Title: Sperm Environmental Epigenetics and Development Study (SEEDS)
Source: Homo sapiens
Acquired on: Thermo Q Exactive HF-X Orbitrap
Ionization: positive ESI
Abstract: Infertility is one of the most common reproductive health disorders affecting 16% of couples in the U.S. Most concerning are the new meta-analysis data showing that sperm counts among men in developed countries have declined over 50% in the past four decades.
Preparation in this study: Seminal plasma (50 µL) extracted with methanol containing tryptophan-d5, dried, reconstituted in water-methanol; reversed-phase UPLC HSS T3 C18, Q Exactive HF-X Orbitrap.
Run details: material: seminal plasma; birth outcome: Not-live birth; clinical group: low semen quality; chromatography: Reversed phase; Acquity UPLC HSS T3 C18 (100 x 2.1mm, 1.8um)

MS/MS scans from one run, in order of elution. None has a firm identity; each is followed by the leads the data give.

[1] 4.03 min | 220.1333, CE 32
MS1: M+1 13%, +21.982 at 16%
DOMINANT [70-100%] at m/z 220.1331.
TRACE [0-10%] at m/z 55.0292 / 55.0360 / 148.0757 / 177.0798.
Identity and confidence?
Ion formula probably C13H18NO2+.

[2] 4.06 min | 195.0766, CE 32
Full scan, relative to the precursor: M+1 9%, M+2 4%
DOMINANT [70-100%] at m/z 120.0445 [C7H6NO+ (loss of C2H5NO2)].
TRACE [0-10%] at m/z 84.9598 / 105.9353 / 125.0716 / 149.9614.
Identity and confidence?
[M+H]+ of C9H10N2O3, probably 4-Aminohippuric acid, Nc1ccc(C(=O)NCC(=O)O)cc1.
Ranked candidates for C9H10N2O3 [M+H]+: 71% 4-Aminohippuric acid, Nc1ccc(C(=O)NCC(=O)O)cc1; 29% none of these

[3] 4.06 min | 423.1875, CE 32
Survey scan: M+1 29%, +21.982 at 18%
DOMINANT [70-100%] at m/z 249.1238 [C13H17N2O3+].
MAJOR [30-70%] at m/z 70.0653 [C4H8N+] / 110.0715 [C5H8N3+] / 147.0764 [C5H11N2O3+] / 162.0916 [C10H12NO+].
MINOR [10-30%] at m/z 84.0445 [C4H6NO+] / 84.0808 [C5H10N+] / 86.0963 [C5H12N+] / 101.0711 [C4H9N2O+] / 105.0659 [C3H9N2O2+] / 129.1020 [C6H13N2O+] / 130.0498 [C5H8NO3+] / 136.0755 [C8H10NO+] / 277.1190 [C14H17N2O4+].
TRACE [0-10%] at m/z 60.0446 [C2H6NO+] / 86.0603 [C4H8NO+] / 156.0771 [C6H10N3O2+] / 160.0770 / 178.0883 / 201.1244 [C9H17N2O3+] / 336.1545 [C16H22N3O5+ (loss of C3H5NO2)] / 423.1884 [precursor].
Annotation?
Likely formula C19H26N4O7 ([M+H]+, ion C19H27N4O7+).

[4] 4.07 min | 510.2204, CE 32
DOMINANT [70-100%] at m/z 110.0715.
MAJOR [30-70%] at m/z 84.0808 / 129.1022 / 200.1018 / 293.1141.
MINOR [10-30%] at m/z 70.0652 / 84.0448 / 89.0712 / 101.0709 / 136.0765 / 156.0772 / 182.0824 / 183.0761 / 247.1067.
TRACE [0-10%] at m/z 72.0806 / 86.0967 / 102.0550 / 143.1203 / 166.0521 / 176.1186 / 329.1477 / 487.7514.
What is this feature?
Small ions: 156.0772 C6H10N3O2+, 129.1022 C6H13N2O+, 110.0715 C5H8N3+, 102.0550 C4H8NO2+, 101.0709 C4H9N2O+, 89.0712 C3H9N2O+, 86.0967 C5H12N+, 84.0808 C5H10N+, 84.0448 C4H6NO+, 72.0806 C4H10N+, 70.0652 C4H8N+. Often a marker: 110.0715 (histidine immonium), 84.0808 (lysine or pipecolate immonium), 84.0448 (glutamate or glutamine fragment); isomers are possible. No confident formula. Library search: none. The spectrum may be mixed.

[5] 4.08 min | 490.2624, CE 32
DOMINANT [70-100%] at m/z 156.0769 [C6H10N3O2+].
MAJOR [30-70%] at m/z 110.0714 [C5H8N3+] / 129.1023 [C6H13N2O+].
MINOR [10-30%] at m/z 84.0808 [C5H10N+] / 136.0752 [C8H10NO+] / 162.0910 [C10H12NO+] / 219.1129 [C12H15N2O2+] / 263.1393 [C14H19N2O3+] / 402.1756 [C16H26N4O8+•] / 446.2010 [C16H28N7O8+ (loss of C3H8)].
TRACE [0-10%] at m/z 95.0609 / 203.1052 / 260.1971 [C12H26N3O3+] / 341.1198.
Identity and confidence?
Likely formula C19H35N7O8 ([M+H]+, ion C19H36N7O8+). Likely class: Polypeptides. A better scan would help confirm this.

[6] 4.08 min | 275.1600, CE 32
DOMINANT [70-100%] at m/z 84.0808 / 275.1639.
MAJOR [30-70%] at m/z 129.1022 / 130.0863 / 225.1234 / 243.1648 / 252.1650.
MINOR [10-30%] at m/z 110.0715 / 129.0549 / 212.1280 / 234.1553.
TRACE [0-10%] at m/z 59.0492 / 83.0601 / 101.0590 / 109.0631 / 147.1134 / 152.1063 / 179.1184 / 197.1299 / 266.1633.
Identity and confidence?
Mass differences fit C6H10O4 to 129.1022. Small ions: 130.0863 C6H12NO2+, 129.1022 C6H13N2O+, 129.0549 C6H9O3+, 110.0715 C5H8N3+, 84.0808 C5H10N+, 59.0492 C3H7O+. Often a marker: 110.0715 (histidine immonium), 84.0808 (lysine or pipecolate immonium); isomers are possible. No confident formula. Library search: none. The spectrum may be mixed.

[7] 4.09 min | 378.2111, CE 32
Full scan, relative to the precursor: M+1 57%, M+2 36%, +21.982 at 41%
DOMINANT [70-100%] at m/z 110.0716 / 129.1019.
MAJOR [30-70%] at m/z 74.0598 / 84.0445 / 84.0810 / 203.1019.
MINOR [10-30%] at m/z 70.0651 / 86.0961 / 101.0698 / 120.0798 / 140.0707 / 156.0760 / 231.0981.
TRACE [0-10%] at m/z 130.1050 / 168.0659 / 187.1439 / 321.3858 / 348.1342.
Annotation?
Small ions: 168.0659 C8H10NO3+, 140.0707 C7H10NO2+, 110.0716 C5H8N3+, 86.0961 C5H12N+, 84.0810 C5H10N+, 84.0445 C4H6NO+, 74.0598 C3H8NO+, 70.0651 C4H8N+. Often a marker: 110.0716 (histidine immonium), 86.0961 (leucine or isoleucine immonium), 84.0810 (lysine or pipecolate immonium); isomers are possible. No confident formula. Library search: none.

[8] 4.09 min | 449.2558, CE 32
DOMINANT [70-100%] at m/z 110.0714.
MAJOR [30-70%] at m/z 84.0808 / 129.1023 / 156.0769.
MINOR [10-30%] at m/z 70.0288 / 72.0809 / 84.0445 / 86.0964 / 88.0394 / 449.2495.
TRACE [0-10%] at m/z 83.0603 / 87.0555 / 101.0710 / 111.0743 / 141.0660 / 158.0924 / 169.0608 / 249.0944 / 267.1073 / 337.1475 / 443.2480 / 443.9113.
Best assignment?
Small ions: 156.0769 C6H10N3O2+, 141.0660 C6H9N2O2+, 129.1023 C6H13N2O+, 110.0714 C5H8N3+, 101.0710 C4H9N2O+, 88.0394 C3H6NO2+, 86.0964 C5H12N+, 84.0808 C5H10N+, 84.0445 C4H6NO+, 72.0809 C4H10N+, 70.0288 C3H4NO+. Often a marker: 110.0714 (histidine immonium), 86.0964 (leucine or isoleucine immonium), 84.0808 (lysine or pipecolate immonium); isomers are possible. No confident formula. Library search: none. The spectrum may be mixed.

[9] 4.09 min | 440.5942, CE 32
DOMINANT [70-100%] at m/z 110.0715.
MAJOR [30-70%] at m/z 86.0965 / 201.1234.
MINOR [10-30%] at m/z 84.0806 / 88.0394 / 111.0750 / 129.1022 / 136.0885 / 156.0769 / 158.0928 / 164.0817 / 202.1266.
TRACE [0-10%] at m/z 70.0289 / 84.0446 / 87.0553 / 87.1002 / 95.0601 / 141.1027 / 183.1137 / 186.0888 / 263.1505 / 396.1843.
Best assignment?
Small ions: 158.0928 C6H12N3O2+, 156.0769 C6H10N3O2+, 141.1027 C7H13N2O+, 129.1022 C6H13N2O+, 110.0715 C5H8N3+, 95.0601 C5H7N2+, 88.0394 C3H6NO2+, 87.0553 C3H7N2O+, 86.0965 C5H12N+, 84.0806 C5H10N+, 84.0446 C4H6NO+, 70.0289 C3H4NO+. Often a marker: 110.0715 (histidine immonium), 86.0965 (leucine or isoleucine immonium), 84.0806 (lysine or pipecolate immonium); isomers are possible. No confident formula. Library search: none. The spectrum may be mixed.

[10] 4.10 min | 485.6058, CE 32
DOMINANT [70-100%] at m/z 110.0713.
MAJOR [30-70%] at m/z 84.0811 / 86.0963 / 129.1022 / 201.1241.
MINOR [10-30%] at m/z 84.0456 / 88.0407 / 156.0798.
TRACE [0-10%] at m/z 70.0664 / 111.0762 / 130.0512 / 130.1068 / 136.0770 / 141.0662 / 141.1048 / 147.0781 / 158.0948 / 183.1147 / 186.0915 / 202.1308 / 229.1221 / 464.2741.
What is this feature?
Small ions: 141.0662 C6H9N2O2+, 129.1022 C6H13N2O+, 110.0713 C5H8N3+, 86.0963 C5H12N+, 84.0811 C5H10N+. Often a marker: 110.0713 (histidine immonium), 86.0963 (leucine or isoleucine immonium), 84.0811 (lysine or pipecolate immonium); isomers are possible. No confident formula. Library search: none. The spectrum may be mixed.

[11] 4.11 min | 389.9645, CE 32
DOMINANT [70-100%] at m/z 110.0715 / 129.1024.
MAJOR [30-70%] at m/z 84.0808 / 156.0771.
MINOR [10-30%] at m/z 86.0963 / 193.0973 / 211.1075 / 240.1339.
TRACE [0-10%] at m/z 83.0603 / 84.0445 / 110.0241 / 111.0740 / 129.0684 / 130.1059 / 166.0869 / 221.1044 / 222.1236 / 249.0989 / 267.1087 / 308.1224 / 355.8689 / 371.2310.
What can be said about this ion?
Small ions: 166.0869 C9H12NO2+, 156.0771 C6H10N3O2+, 129.1024 C6H13N2O+, 110.0715 C5H8N3+, 110.0241 C5H4NO2+, 86.0963 C5H12N+, 84.0808 C5H10N+, 84.0445 C4H6NO+, 83.0603 C4H7N2+. Often a marker: 110.0715 (histidine immonium), 86.0963 (leucine or isoleucine immonium), 84.0808 (lysine or pipecolate immonium); isomers are possible. No confident formula. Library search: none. The spectrum may be mixed.

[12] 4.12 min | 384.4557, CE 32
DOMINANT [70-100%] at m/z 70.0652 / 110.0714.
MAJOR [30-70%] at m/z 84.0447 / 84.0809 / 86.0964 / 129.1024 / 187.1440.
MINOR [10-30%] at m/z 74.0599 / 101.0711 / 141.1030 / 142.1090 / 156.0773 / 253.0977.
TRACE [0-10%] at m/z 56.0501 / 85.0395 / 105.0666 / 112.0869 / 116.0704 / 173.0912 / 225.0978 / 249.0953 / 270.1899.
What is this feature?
Small ions: 156.0773 C6H10N3O2+, 142.1090 C5H12N5+, 129.1024 C6H13N2O+, 116.0704 C5H10NO2+, 112.0869 C5H10N3+, 110.0714 C5H8N3+, 101.0711 C4H9N2O+, 86.0964 C5H12N+, 85.0395 C3H5N2O+, 84.0809 C5H10N+, 84.0447 C4H6NO+, 74.0599 C3H8NO+, 70.0652 C4H8N+, 56.0501 C3H6N+. Often a marker: 110.0714 (histidine immonium), 86.0964 (leucine or isoleucine immonium), 84.0809 (lysine or pipecolate immonium); isomers are possible. No confident formula. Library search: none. The spectrum may be mixed.

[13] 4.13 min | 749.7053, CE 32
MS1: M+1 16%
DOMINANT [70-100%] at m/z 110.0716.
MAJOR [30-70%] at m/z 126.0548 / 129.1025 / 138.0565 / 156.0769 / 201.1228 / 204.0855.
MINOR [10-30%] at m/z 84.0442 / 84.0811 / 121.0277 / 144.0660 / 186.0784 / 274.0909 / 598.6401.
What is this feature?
Small ions: 156.0769 C6H10N3O2+, 144.0660 C6H10NO3+, 129.1025 C6H13N2O+, 126.0548 C6H8NO2+, 110.0716 C5H8N3+, 84.0811 C5H10N+, 84.0442 C4H6NO+. Often a marker: 110.0716 (histidine immonium), 84.0811 (lysine or pipecolate immonium), 84.0442 (glutamate or glutamine fragment); isomers are possible. No confident formula. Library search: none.

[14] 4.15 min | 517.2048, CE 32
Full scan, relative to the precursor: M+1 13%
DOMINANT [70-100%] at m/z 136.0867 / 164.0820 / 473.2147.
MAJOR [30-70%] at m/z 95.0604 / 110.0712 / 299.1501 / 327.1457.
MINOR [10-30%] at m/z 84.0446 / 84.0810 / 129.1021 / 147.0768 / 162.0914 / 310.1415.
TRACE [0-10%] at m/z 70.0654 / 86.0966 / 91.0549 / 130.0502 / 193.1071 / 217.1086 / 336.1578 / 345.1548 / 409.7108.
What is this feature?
Mass differences fit CO2 to 473.2147. Small ions: 147.0768 C5H11N2O3+, 136.0867 C7H10N3+, 130.0502 C5H8NO3+, 129.1021 C6H13N2O+, 110.0712 C5H8N3+, 95.0604 C5H7N2+, 91.0549 C7H7+, 86.0966 C5H12N+, 84.0810 C5H10N+, 84.0446 C4H6NO+, 70.0654 C4H8N+. Often a marker: 110.0712 (histidine immonium), 84.0810 (lysine or pipecolate immonium); isomers are possible. No confident formula. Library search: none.

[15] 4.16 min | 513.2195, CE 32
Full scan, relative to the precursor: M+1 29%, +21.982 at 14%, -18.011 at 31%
DOMINANT [70-100%] at m/z 310.1397 [C14H20N3O5+].
MAJOR [30-70%] at m/z 126.0551 [C6H8NO2+] / 136.0755 [C8H10NO+] / 147.0765 [C5H11N2O3+].
MINOR [10-30%] at m/z 84.0445 [C4H6NO+] / 130.0501 [C5H8NO3+] / 293.1131 [C14H17N2O5+].
TRACE [0-10%] at m/z 70.0652 [C4H8N+] / 101.0712 / 107.0492 / 110.0715 [C5H8N3+] / 129.1021 [C6H13N2O+] / 147.0459 / 187.1445 / 276.0864 [C14H14NO5+].
Identity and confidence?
Ion formula probably C22H33N4O10+.
